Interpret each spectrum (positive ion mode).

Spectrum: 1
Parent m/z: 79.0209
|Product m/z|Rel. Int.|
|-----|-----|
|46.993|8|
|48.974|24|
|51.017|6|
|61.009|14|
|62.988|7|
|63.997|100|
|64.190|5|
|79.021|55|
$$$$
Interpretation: [M+H]+ of C2H6OS, probably Dimethyl sulfoxide, C[S+](C)[O-]. (p = 0.78). Retention 129 s.
Annotated peaks: 79.021: precursor; 48.974: HOS+
Candidates for C2H6OS [M+H]+, with the chance of each: 0.78 Dimethyl sulfoxide, C[S+](C)[O-]; 0.22 not listed

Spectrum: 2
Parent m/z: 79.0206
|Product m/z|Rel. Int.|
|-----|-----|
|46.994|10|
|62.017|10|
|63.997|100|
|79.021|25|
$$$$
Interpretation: [M+H]+ of C2H6OS, probably Dimethyl sulfoxide, C[S+](C)[O-]. (p = 0.78). Retention 128 s.
Annotated peaks: 79.021: precursor; 46.994: CH3S+
Candidates for C2H6OS [M+H]+, with the chance of each: 0.78 Dimethyl sulfoxide, C[S+](C)[O-]; 0.22 not listed

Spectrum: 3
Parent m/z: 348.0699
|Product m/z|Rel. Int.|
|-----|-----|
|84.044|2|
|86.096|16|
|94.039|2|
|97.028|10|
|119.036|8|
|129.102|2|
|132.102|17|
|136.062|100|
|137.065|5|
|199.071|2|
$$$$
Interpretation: Likely adenosine 5'-monophosphate, Nc1ncnc2c1ncn2C1OC(COP(=O)(O)O)C(O)C1O or a close isomer (C10H14N5O7P, [M+H]+). Likely class: Purine nucleotides. (p = 0.86). Retention 96 s.
Annotated peaks: 136.062: C5H6N5+; 119.036: C5H3N4+; 97.028: C5H5O2+; 86.096: C5H12N+
Candidates for C10H14N5O7P [M+H]+, with the chance of each: 0.27 adenosine 5'-monophosphate, Nc1ncnc2c1ncn2C1OC(COP(=O)(O)O)C(O)C1O; 0.10 2'-Adenylic acid, Nc1ncnc2c1ncn2C1OC(CO)C(O)C1OP(=O)(O)O; 0.04 3'-AMP, Nc1ncnc2c1ncn2C1OC(CO)C(OP(=O)(O)O)C1O; 0.03 Alpha-adenosine monophosphate, Nc1ncnc2ncn(C3OC(COP(=O)(O)O)C(O)C3O)c12; 0.56 not listed

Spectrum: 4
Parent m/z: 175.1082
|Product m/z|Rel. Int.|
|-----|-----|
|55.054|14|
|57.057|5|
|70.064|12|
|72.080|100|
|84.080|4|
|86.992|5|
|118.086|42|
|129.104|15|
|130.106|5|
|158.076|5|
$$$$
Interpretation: Likely Gly-Val, CC(C)C(NC(=O)CN)C(=O)O or a close isomer (C7H14N2O3, [M+H]+). A better scan would help confirm this. (p = 0.75). Retention 116 s.
Annotated peaks: 118.086: C5H12NO2+; 84.080: C5H10N+; 72.080: C4H10N+; 55.054: C4H7+
Candidates for C7H14N2O3 [M+H]+, with the chance of each: 0.75 Gly-Val, CC(C)C(NC(=O)CN)C(=O)O; 0.25 not listed

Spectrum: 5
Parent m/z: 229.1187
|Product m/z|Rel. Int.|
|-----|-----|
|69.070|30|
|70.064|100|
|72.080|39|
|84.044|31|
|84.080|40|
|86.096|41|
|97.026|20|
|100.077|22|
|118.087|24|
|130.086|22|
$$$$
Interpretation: Tentative composition C10H17N2O4+. (p = 0.75). Retention 134 s.
Annotated peaks: 130.086: C6H12NO2+; 118.087: C5H12NO2+; 86.096: C5H12N+; 84.080: C5H10N+; 84.044: C4H6NO+; 70.064: C4H8N+; 69.070: C5H9+

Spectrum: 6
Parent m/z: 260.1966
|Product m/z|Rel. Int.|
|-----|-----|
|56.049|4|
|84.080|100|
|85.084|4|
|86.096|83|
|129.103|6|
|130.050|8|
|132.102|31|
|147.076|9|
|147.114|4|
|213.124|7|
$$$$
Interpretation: Likely H-Lys-Leu-OH, CC(C)CC(NC(=O)C(N)CCCCN)C(=O)O or a close isomer (C12H25N3O3, [M+H]+). (p = 0.73). Retention 114 s.
Annotated peaks: 147.114: C6H15N2O2+; 147.076: C5H11N2O3+; 132.102: C6H14NO2+; 130.050: C5H8NO3+; 129.103: C6H13N2O+; 86.096: C5H12N+; 84.080: C5H10N+; 56.049: C3H6N+
Candidates for C12H25N3O3 [M+H]+, with the chance of each: 0.09 Lysyl-Isoleucine, CCC(C)C(NC(=O)C(N)CCCCN)C(=O)O; 0.05 isoleucyl-lysine, CCC(C)C(N)C(=O)NC(CCCCN)C(=O)O; 0.05 H-Lys-Leu-OH, CC(C)CC(NC(=O)C(N)CCCCN)C(=O)O; 0.03 6-amino-2-(2-aminohexanoylamino)hexanoic acid, CCCCC(N)C(=O)NC(CCCCN)C(=O)O; 0.78 not listed

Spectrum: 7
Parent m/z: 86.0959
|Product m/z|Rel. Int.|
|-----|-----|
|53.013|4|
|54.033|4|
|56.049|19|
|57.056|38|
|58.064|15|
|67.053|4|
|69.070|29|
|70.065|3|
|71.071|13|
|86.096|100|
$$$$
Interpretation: Composition C5H12N+; not identified further. A better scan would help confirm this. Retention 100 s.

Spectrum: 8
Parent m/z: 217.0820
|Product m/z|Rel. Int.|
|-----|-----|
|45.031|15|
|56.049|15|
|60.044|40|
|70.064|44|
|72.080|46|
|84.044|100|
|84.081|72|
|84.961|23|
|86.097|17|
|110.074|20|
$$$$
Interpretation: Tentative composition C8H13N2O5+. (p = 0.71). Retention 95 s.
Annotated peaks: 86.097: C5H12N+; 84.081: C5H10N+; 84.044: C4H6NO+; 60.044: C2H6NO+; 56.049: C3H6N+

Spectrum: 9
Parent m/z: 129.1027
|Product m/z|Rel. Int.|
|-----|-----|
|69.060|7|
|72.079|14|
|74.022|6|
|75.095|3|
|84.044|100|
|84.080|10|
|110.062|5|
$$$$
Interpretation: C6H13N2O+; most likely C6H12N2O as [M+H]+. No structure assigned. (p = 0.85). Retention 117 s.
Annotated peaks: 84.080: C5H10N+; 84.044: C4H6NO+

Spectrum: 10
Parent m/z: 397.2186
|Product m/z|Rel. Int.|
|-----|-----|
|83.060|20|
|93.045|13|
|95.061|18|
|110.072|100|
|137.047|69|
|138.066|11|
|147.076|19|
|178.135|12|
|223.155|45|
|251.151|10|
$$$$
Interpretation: [M+H]+ of C17H28N6O5; a weak lead is CCC(C)C(NC(=O)C(N)Cc1cnc[nH]1)C(=O)NC(CCC(N)=O)C(=O)O or something close to it. Likely class: Polypeptides. (p = 0.52). Retention 105 s.
Annotated peaks: 251.151: C12H19N4O2+; 178.135: C10H16N3+; 147.076: C5H11N2O3+; 138.066: C6H8N3O+; 137.047: C5H5N4O+; 110.072: C5H8N3+; 95.061: C5H7N2+; 93.045: C5H5N2+; 83.060: C4H7N2+
Candidates for C17H28N6O5 [M+H]+, with the chance of each: 0.17 CCC(C)C(NC(=O)C(N)Cc1cnc[nH]1)C(=O)NC(CCC(N)=O)C(=O)O; 0.10 CC(C)CC(NC(=O)C(N)Cc1cnc[nH]1)C(=O)NC(CCC(N)=O)C(=O)O; 0.73 not listed

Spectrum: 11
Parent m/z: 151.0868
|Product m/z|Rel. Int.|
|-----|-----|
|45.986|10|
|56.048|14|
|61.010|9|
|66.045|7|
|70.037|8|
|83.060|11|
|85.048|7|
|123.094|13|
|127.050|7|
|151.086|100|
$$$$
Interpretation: Composition C8H11N2O+; not identified further. A better scan would help confirm this. Retention 119 s.

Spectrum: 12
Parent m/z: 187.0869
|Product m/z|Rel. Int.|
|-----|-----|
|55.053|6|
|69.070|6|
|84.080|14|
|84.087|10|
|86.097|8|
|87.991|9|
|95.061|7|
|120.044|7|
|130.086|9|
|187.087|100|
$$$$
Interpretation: Tentative composition C11H11N2O+. A better scan would help confirm this. Retention 131 s.

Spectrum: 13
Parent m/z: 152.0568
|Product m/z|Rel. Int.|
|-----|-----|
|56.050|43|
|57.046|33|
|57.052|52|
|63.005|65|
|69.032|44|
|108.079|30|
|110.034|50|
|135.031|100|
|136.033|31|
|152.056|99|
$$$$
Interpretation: Composition C5H6N5O+; not identified further. Retention 101 s.

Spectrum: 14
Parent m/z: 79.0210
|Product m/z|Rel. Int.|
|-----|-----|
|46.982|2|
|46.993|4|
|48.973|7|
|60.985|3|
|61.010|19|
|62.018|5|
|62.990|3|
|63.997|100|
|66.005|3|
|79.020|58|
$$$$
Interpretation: [M+H]+ of C2H6OS, probably Dimethyl sulfoxide, C[S+](C)[O-]. (p = 0.78). Retention 134 s.
Annotated peaks: 79.020: precursor; 61.010: C2H5S+; 48.973: HOS+
Candidates for C2H6OS [M+H]+, with the chance of each: 0.78 Dimethyl sulfoxide, C[S+](C)[O-]; 0.22 not listed

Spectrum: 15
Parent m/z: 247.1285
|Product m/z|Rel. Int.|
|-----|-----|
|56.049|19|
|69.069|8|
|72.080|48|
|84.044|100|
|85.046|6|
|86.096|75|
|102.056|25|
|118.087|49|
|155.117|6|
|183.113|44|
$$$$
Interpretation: [M+H]+ of C10H18N2O5; a weak lead is H-glu-val-oh, CC(C)C(NC(=O)C(N)CCC(=O)O)C(=O)O or something close to it. Likely class: Carboxylic acids and derivatives. (p = 0.51). Retention 120 s.
Annotated peaks: 183.113: C9H15N2O2+; 155.117: C8H15N2O+; 118.087: C5H12NO2+; 102.056: C4H8NO2+; 86.096: C5H12N+; 84.044: C4H6NO+; 72.080: C4H10N+; 69.069: C5H9+; 56.049: C3H6N+
Candidates for C10H18N2O5 [M+H]+, with the chance of each: 0.42 H-glu-val-oh, CC(C)C(NC(=O)C(N)CCC(=O)O)C(=O)O; 0.05 gamma-glutamylvaline, CC(C)C(NC(=O)CCC(N)C(=O)O)C(=O)O; 0.53 not listed

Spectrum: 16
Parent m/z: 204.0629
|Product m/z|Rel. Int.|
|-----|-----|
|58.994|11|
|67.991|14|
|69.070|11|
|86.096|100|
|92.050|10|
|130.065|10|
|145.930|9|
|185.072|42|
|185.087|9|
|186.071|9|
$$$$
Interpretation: By mass alone: 92.050 C6H6N+, 69.070 C5H9+. Retention 124 s.

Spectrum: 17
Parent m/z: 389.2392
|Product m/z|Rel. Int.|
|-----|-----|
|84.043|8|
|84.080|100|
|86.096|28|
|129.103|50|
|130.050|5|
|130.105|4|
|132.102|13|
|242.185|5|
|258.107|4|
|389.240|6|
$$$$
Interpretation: [M+H]+ of C17H32N4O6; a weak lead is Lys-Ile-Glu, CCC(C)C(NC(=O)C(N)CCCCN)C(=O)NC(CCC(=O)O)C(=O)O or something close to it. Likely class: Polypeptides. (p = 0.51). Retention 118 s.
Annotated peaks: 389.240: precursor; 242.185: C12H24N3O2+; 132.102: C6H14NO2+; 130.050: C5H8NO3+; 129.103: C6H13N2O+; 86.096: C5H12N+; 84.080: C5H10N+
Candidates for C17H32N4O6 [M+H]+, with the chance of each: 0.29 Lys-Ile-Glu, CCC(C)C(NC(=O)C(N)CCCCN)C(=O)NC(CCC(=O)O)C(=O)O; 0.09 Lys-Leu-Glu, CC(C)CC(NC(=O)C(N)CCCCN)C(=O)NC(CCC(=O)O)C(=O)O; 0.62 not listed

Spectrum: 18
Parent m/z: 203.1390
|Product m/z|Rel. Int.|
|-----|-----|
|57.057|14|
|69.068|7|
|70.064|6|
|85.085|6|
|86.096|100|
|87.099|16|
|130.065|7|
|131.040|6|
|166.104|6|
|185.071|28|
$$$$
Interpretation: C9H19N2O3+; most likely C9H18N2O3 as [M+H]+. No structure assigned. Likely class: Carboxylic acids and derivatives. (p = 0.80). Retention 96 s.
Annotated peaks: 86.096: C5H12N+; 70.064: C4H8N+
Candidates for C9H18N2O3 [M+H]+, with the chance of each: 0.14 Leu-ala, CC(C)CC(N)C(=O)NC(C)C(=O)O; 0.06 Ala-Ile, CCC(C)C(NC(=O)C(C)N)C(=O)O; 0.03 H-ile-ala-oh, CCC(C)C(N)C(=O)NC(C)C(=O)O; 0.77 not listed

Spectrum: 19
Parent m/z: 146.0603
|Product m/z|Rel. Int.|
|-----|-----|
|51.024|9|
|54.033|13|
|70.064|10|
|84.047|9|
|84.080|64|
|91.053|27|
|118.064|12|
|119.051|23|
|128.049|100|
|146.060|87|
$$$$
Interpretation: Composition C9H8NO+; not identified further. A better scan would help confirm this. Retention 131 s.

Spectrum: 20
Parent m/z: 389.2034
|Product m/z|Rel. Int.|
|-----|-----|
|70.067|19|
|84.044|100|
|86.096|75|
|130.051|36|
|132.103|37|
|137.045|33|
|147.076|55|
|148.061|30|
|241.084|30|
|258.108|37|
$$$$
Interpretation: Tentative composition C16H29N4O7+. (p = 0.60). Retention 94 s.
Annotated peaks: 258.108: C10H16N3O5+; 241.084: C13H11N3O2+•; 148.061: C5H10NO4+; 147.076: C5H11N2O3+; 130.051: C5H8NO3+; 86.096: C5H12N+; 84.044: C4H6NO+
Candidates for C16H28N4O7 [M+H]+, with the chance of each: 0.05 Glu-Gln-Leu, CC(C)CC(NC(=O)C(CCC(N)=O)NC(=O)C(N)CCC(=O)O)C(=O)O; 0.04 Ile-Glu-Gln, CCC(C)C(N)C(=O)NC(CCC(=O)O)C(=O)NC(CCC(N)=O)C(=O)O; 0.04 Glu-Gln-Ile, CCC(C)C(NC(=O)C(CCC(N)=O)NC(=O)C(N)CCC(=O)O)C(=O)O; 0.03 Ile-Gln-Glu, CCC(C)C(N)C(=O)NC(CCC(N)=O)C(=O)NC(CCC(=O)O)C(=O)O; 0.84 not listed

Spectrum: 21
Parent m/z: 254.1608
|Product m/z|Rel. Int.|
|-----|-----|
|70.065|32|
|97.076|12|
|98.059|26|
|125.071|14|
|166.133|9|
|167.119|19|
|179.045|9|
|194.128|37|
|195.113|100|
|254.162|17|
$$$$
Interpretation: [M+H]+ of C11H19N5O2; a weak lead is Verpacamide A, NC(N)=NCCCC1NC(=O)C2CCCN2C1=O or something close to it. Likely class: Carboxylic acids and derivatives. (p = 0.51). Retention 105 s.
Annotated peaks: 254.162: precursor; 195.113: C10H15N2O2+; 194.128: C10H16N3O+; 167.119: C9H15N2O+; 166.133: C9H16N3+; 125.071: C6H9N2O+; 98.059: C5H8NO+; 97.076: C5H9N2+; 70.065: C4H8N+
Candidates for C11H19N5O2 [M+H]+, with the chance of each: 0.38 Verpacamide A, NC(N)=NCCCC1NC(=O)C2CCCN2C1=O; 0.62 not listed

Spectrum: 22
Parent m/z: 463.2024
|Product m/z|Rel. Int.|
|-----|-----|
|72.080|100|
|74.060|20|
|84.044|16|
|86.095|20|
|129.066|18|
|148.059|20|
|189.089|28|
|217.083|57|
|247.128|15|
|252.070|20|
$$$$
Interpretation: C18H31N4O10+; most likely C18H30N4O10 as [M+H]+. No structure assigned. A better scan would help confirm this. (p = 0.87). Retention 130 s.
Annotated peaks: 247.128: C10H19N2O5+; 217.083: C8H13N2O5+; 189.089: C10H11N3O+•; 129.066: C5H9N2O2+; 84.044: C4H6NO+; 74.060: C3H8NO+; 72.080: C4H10N+

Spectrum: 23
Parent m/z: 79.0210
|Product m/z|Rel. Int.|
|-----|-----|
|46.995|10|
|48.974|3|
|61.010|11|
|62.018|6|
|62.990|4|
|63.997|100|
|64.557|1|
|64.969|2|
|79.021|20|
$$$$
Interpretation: [M+H]+ of C2H6OS, probably Dimethyl sulfoxide, C[S+](C)[O-]. (p = 0.78). Retention 103 s.
Annotated peaks: 79.021: precursor; 62.990: CH3OS+; 61.010: C2H5S+; 46.995: CH3S+
Candidates for C2H6OS [M+H]+, with the chance of each: 0.78 Dimethyl sulfoxide, C[S+](C)[O-]; 0.22 not listed

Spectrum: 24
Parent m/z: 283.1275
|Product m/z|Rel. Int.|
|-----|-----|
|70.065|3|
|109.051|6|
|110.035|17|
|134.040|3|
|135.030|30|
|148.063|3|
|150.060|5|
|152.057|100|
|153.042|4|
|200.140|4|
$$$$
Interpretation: [M+Na]+ of C11H20N2O5; a weak lead is Leu-Glu, CC(C)CC(N)C(=O)NC(CCC(=O)O)C(=O)O or something close to it. This ion alone may not settle the call. (p = 0.59). Retention 93 s.
Annotated peaks: 152.057: C7H8N2O2+•

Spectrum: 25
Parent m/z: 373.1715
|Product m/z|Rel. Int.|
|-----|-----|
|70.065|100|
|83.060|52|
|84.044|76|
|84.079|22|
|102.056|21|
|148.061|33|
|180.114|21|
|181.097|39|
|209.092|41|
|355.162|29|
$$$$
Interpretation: [M+H]+ of C15H24N4O7; a weak lead is Gln-Pro-Glu, NC(=O)CCC(N)C(=O)N1CCCC1C(=O)NC(CCC(=O)O)C(=O)O or something close to it. (p = 0.51). Retention 109 s.
Annotated peaks: 355.162: C15H23N4O6+; 209.092: C10H13N2O3+; 181.097: C9H13N2O2+; 180.114: C9H14N3O+; 148.061: C5H10NO4+; 102.056: C4H8NO2+; 84.044: C4H6NO+; 83.060: C4H7N2+; 70.065: C4H8N+
Candidates for C15H24N4O7 [M+H]+, with the chance of each: 0.37 Gln-Pro-Glu, NC(=O)CCC(N)C(=O)N1CCCC1C(=O)NC(CCC(=O)O)C(=O)O; 0.63 not listed

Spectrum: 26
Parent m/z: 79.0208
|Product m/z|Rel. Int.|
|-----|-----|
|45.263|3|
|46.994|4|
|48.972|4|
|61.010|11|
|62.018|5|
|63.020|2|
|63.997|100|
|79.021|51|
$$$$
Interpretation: [M+H]+ of C2H6OS, probably Dimethyl sulfoxide, C[S+](C)[O-]. (p = 0.78). Retention 104 s.
Annotated peaks: 79.021: precursor; 61.010: C2H5S+
Candidates for C2H6OS [M+H]+, with the chance of each: 0.78 Dimethyl sulfoxide, C[S+](C)[O-]; 0.22 not listed

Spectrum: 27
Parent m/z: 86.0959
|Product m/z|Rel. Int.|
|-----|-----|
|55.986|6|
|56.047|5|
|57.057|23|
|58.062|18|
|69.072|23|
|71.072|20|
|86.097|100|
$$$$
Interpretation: Composition C5H12N+; not identified further. A better scan would help confirm this. Retention 139 s.

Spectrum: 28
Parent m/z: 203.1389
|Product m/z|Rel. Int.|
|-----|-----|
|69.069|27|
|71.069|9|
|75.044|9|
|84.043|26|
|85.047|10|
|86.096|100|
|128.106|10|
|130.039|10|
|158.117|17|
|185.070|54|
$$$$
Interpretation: C9H19N2O3+; most likely C9H18N2O3 as [M+H]+. No structure assigned. Likely class: Carboxylic acids and derivatives. (p = 0.70). Retention 130 s.
Annotated peaks: 158.117: C8H16NO2+; 86.096: C5H12N+; 75.044: C3H7O2+; 69.069: C5H9+

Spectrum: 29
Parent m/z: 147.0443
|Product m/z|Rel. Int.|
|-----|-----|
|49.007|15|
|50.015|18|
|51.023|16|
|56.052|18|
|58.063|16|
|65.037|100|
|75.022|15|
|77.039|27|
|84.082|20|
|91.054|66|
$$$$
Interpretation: By mass alone: 91.054 C7H7+, 84.082 C5H10N+, 77.039 C6H5+, 51.023 C4H3+. Retention 122 s.

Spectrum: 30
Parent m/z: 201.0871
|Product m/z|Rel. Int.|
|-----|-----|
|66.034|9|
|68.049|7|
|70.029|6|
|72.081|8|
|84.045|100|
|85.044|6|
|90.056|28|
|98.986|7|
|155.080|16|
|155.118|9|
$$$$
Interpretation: C8H13N2O4+; most likely C8H12N2O4 as [M+H]+. No structure assigned. Likely class: Carboxylic acids and derivatives. A better scan would help confirm this. (p = 0.80). Retention 101 s.
Annotated peaks: 90.056: C3H8NO2+; 84.045: C4H6NO+; 72.081: C4H10N+; 70.029: C3H4NO+; 68.049: C4H6N+; 66.034: C4H4N+
Candidates for C8H12N2O4 [M+H]+, with the chance of each: 0.10 3-[(2S,5S)-5-methyl-3,6-dioxopiperazin-2-yl]propanoic acid, CC1NC(=O)C(CCC(=O)O)NC1=O; 0.90 not listed

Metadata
Organism: Pseudomonas aeruginosa
Instrument: timsTOF Pro
Sample: medium: LB medium; method: reversed-phase C18 LC-MS, ESI positive, timsTOF Pro; strain: isolate F1764; material: bacterial cell pellet; extract: methanol; time: grown to OD600 about 2
Project: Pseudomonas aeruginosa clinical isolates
